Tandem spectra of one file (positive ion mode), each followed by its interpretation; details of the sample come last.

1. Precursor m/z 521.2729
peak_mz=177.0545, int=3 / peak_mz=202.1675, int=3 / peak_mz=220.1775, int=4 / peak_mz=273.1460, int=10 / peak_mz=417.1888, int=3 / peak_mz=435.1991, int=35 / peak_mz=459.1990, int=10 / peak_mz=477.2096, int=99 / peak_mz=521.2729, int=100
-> Ion formula probably C26H42NaO9+. Confidence 0.55. tR 3.6 min.

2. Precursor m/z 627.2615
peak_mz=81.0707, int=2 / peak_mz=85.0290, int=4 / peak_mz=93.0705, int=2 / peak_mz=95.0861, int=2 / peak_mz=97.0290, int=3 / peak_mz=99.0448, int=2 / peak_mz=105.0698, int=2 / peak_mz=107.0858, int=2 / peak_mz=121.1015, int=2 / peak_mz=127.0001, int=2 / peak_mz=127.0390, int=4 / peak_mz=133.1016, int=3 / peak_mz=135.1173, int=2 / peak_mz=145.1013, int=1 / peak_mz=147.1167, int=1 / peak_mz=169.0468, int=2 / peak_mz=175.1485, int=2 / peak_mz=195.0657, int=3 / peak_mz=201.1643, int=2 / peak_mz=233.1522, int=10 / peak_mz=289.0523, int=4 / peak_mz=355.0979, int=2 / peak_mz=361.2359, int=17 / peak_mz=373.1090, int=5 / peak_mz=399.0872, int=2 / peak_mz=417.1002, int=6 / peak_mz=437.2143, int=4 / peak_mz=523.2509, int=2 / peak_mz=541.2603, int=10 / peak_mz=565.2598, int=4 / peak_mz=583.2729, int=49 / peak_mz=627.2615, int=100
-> Losses from the precursor: CO2 to 583.2729. Low-mass fragments fit 133.1016 C10H13+, 127.0390 C6H7O3+, 97.0290 C5H5O2+, 85.0290 C4H5O2+. tR 3.7 min.

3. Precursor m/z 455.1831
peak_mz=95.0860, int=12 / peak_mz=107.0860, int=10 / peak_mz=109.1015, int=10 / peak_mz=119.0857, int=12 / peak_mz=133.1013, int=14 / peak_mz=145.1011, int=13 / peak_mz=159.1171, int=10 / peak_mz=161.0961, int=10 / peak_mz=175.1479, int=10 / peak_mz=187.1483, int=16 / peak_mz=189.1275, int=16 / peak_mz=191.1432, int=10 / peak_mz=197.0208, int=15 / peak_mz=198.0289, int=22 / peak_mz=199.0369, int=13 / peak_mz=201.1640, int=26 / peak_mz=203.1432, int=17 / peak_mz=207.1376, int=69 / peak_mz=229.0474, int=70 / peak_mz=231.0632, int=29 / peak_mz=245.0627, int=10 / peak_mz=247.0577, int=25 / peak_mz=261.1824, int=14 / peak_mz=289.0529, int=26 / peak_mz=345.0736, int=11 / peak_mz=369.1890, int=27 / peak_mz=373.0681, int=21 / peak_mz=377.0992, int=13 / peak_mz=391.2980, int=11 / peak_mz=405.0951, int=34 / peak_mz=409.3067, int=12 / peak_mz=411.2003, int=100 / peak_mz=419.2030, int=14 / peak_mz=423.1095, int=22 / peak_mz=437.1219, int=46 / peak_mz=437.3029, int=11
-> Low-mass fragments fit 159.1171 C12H15+, 145.1011 C11H13+, 133.1013 C10H13+, 119.0857 C9H11+, 109.1015 C8H13+, 107.0860 C8H11+, 95.0860 C7H11+. tR 3.9 min.

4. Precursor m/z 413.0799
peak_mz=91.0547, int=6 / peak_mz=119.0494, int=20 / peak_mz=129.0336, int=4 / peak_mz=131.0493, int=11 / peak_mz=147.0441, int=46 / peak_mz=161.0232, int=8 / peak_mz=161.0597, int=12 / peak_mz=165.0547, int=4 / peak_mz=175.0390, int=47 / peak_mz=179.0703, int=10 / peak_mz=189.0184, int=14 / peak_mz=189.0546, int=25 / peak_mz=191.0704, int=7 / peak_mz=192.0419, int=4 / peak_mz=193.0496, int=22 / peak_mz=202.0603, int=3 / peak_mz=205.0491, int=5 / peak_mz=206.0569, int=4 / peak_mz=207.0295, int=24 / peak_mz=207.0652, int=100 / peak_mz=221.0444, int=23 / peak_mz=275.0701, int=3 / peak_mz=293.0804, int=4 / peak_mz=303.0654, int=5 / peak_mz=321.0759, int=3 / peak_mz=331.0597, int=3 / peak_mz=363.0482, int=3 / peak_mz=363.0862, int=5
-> Formula candidates: C20H17N2O6S+ (94% of fragment height). Low-mass fragments fit 91.0547 C7H7+. tR 3.9 min.

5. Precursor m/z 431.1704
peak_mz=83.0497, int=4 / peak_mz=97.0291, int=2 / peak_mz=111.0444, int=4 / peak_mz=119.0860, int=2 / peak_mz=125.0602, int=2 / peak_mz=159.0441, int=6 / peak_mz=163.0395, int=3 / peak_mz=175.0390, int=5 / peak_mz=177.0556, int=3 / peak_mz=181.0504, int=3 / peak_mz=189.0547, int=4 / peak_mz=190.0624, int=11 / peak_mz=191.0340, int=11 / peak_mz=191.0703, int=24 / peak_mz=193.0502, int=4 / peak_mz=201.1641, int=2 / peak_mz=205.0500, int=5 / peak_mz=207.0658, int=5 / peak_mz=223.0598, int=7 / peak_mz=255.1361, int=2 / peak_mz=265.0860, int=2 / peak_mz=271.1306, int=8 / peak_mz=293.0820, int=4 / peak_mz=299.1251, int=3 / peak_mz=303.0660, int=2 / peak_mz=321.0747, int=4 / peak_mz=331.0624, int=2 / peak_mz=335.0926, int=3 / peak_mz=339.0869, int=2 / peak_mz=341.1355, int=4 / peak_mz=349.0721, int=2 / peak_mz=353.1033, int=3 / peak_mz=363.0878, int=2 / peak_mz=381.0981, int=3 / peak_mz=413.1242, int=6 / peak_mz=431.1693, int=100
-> Likely calcium adduct ion: CaC17H31N2O8+. Confidence 0.57. tR 4.0 min.

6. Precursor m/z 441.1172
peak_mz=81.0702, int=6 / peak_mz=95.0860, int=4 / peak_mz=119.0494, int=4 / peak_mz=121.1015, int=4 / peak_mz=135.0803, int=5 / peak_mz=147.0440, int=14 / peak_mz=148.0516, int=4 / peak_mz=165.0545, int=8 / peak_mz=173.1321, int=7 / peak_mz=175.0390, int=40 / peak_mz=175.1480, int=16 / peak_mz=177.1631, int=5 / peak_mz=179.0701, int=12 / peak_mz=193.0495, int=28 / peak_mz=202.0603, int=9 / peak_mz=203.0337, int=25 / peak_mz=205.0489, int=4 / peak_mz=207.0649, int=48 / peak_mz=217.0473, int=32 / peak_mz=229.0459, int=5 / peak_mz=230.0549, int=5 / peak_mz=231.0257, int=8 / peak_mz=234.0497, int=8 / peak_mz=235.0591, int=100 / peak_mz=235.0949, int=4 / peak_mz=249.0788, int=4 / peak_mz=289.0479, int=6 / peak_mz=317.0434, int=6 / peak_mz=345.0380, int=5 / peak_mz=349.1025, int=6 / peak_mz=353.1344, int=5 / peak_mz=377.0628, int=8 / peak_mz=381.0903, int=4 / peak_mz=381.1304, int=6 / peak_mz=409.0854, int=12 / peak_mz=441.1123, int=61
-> Formula candidates: C17H22N4O8P+ (86% of fragment height). Low-mass fragments fit 81.0702 C6H9+. tR 4.4 min.

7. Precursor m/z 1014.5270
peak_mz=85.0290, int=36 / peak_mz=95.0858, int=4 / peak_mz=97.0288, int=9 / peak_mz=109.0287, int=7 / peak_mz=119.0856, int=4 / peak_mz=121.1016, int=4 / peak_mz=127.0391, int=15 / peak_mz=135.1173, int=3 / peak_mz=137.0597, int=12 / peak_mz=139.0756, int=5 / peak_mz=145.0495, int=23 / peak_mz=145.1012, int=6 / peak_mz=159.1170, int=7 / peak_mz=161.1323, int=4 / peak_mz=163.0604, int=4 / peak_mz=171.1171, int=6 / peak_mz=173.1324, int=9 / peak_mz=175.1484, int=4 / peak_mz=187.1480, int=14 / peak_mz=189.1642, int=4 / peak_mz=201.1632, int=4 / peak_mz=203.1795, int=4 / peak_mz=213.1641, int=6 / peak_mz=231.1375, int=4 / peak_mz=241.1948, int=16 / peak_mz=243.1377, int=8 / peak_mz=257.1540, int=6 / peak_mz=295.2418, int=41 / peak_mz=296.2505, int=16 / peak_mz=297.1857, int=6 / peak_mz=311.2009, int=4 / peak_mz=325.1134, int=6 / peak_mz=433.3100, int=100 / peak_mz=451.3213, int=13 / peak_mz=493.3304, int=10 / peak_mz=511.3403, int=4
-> Main product ions: 433.3100 C30H41O2+, 295.2418 C22H31+, 85.0290 C4H5O2+. Ion formula probably C50H80NO20+. Confidence 0.81. tR 4.5 min.

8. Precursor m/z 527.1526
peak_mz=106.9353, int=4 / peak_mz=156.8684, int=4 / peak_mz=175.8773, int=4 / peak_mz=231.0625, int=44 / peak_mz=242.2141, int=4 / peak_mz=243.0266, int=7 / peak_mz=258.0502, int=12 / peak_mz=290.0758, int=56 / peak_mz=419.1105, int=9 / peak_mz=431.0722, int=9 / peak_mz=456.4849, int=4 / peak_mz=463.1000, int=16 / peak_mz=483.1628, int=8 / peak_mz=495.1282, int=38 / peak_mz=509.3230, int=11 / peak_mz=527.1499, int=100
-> Losses from the precursor: CH4O to 495.1282, CO2 to 483.1628. tR 5.4 min.

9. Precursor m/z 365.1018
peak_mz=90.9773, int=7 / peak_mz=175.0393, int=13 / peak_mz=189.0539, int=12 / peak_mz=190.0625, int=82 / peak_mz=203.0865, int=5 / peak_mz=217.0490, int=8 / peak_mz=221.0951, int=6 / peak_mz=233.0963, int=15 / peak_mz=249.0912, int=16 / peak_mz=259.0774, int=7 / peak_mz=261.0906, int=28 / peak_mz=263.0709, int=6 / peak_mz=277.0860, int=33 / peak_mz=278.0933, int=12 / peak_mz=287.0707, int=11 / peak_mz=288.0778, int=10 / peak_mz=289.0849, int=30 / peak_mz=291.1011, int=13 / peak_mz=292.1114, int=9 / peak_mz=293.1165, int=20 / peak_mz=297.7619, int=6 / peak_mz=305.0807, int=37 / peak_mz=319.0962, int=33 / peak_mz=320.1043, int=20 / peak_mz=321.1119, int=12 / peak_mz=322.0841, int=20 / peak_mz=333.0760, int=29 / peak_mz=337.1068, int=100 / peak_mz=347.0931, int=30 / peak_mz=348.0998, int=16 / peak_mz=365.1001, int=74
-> Formula candidates: C13H21N2O8S+ (91% of fragment height). Losses from the precursor: H2O to 347.0931, CO to 337.1068, CH2O2 to 319.0962, C2H4O2 to 305.0807. tR 5.5 min.

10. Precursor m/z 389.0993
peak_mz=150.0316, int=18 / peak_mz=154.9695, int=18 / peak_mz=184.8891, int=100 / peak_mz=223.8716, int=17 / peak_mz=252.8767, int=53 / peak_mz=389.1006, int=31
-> The ion is C21H18NaO6+. This ion alone may not settle the call. tR 5.5 min.

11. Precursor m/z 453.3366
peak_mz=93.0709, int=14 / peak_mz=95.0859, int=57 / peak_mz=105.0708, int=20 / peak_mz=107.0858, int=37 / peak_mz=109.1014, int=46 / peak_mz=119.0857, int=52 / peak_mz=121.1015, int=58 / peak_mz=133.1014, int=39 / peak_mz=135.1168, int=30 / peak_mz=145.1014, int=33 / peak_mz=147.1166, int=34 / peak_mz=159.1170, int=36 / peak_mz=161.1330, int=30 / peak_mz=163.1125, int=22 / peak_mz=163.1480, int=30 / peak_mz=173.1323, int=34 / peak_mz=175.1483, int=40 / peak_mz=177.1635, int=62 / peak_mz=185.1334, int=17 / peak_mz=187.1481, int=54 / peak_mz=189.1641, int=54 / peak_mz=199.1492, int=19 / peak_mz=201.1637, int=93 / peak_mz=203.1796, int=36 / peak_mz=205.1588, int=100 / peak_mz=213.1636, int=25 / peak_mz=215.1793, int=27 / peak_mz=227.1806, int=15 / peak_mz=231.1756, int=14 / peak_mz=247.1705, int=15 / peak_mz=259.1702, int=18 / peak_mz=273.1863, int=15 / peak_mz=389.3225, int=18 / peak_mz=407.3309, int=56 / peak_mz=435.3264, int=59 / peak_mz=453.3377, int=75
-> Fragments: 435.3264 C30H43O2+, 205.1588 C14H21O+, 201.1637 C15H21+, 177.1635 C13H21+, 121.1015 C9H13+, 95.0859 C7H11+. Tentatively C=C(C)C1CCC2(C(=O)O)CCC3(C)C(CCC4C5(C)CCC(=O)C(C)(C)C5C(O)CC43C)C12 or a related isomer (C30H46O4, [M+H-H2O]+). Confidence 0.55. tR 7.1 min.
Possible structures (probability): 0.21 C=C(C)C1CCC2(C(=O)O)CCC3(C)C(CCC4C5(C)CCC(=O)C(C)(C)C5C(O)CC43C)C12 as [M+H-H2O]+; 0.04 CC(C)C1C2CC3(CCC4(C)C(=CCC5C6(C)CCC(=O)C(C)(C)C6CCC54C)C13)C(=O)O2 as [M+H]+; 0.75 other

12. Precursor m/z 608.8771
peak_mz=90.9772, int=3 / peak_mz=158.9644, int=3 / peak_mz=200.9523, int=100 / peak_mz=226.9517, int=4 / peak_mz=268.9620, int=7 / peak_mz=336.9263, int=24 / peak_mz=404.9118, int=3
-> Likely inorganic or metal-containing ion. Confidence 0.80. tR 10.5 min.

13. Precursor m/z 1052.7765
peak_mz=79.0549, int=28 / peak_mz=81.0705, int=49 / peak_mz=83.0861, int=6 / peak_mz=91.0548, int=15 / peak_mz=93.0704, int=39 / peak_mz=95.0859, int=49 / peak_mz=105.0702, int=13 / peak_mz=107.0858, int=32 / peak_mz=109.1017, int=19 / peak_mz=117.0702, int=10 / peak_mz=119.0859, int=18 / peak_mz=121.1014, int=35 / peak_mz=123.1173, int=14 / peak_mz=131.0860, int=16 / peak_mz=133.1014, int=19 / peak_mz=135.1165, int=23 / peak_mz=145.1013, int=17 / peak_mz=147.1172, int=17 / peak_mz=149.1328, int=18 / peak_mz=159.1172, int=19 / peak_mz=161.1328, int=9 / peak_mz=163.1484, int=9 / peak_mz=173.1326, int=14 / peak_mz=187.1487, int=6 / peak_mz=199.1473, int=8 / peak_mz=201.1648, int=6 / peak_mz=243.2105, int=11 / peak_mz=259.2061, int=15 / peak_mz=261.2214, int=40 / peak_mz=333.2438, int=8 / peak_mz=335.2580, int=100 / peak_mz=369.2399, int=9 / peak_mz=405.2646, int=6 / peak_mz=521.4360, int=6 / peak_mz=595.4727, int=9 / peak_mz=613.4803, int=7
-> Low-mass fragments fit 133.1014 C10H13+, 121.1014 C9H13+, 109.1017 C8H13+, 107.0858 C8H11+, 95.0859 C7H11+, 93.0704 C7H9+, 81.0705 C6H9+, 79.0549 C6H7+. tR 11.2 min.

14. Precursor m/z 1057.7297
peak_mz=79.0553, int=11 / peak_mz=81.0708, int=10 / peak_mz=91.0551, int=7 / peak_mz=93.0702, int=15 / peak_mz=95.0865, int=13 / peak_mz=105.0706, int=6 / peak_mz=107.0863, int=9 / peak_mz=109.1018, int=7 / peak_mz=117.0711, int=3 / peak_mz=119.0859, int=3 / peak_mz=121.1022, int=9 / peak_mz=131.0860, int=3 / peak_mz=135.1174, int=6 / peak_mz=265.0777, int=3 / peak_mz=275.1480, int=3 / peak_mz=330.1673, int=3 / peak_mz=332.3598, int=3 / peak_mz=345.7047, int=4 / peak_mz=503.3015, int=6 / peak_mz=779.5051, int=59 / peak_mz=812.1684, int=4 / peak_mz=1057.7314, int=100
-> Low-mass fragments fit 135.1174 C10H15+, 131.0860 C10H11+, 119.0859 C9H11+, 109.1018 C8H13+, 107.0863 C8H11+, 105.0706 C8H9+, 93.0702 C7H9+. tR 11.2 min.

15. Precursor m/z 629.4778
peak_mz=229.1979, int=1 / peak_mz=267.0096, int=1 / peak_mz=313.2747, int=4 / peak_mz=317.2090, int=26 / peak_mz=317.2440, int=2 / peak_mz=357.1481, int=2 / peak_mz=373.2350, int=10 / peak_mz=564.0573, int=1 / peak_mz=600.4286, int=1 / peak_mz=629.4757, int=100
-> Fragment formulas: 373.2350 C21H34NaO4+, 317.2090 C18H30NaO3+, 313.2747 C19H37O3+. Ion formula probably C37H66NaO6+. tR 12.3 min.

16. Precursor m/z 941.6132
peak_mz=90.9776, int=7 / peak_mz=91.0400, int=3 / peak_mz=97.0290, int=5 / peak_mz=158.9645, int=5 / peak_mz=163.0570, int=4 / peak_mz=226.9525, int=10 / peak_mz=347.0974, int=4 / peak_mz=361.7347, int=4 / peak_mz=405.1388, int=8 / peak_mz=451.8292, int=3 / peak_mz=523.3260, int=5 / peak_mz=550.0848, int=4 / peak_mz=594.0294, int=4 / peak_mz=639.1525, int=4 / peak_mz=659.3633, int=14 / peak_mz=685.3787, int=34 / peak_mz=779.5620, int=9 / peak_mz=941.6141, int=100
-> Losses from the precursor: C6H10O5 to 779.5620. Low-mass fragments fit 97.0290 C5H5O2+. tR 12.7 min.

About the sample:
Species: Stachytarpheta cayennensis
MS platform: Q Exactive
Material: plant
Latitude and longitude as deposited: 21.62 N, 158.02 W
Method: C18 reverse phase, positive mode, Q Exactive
Extract: methanol-water (4:1)
Data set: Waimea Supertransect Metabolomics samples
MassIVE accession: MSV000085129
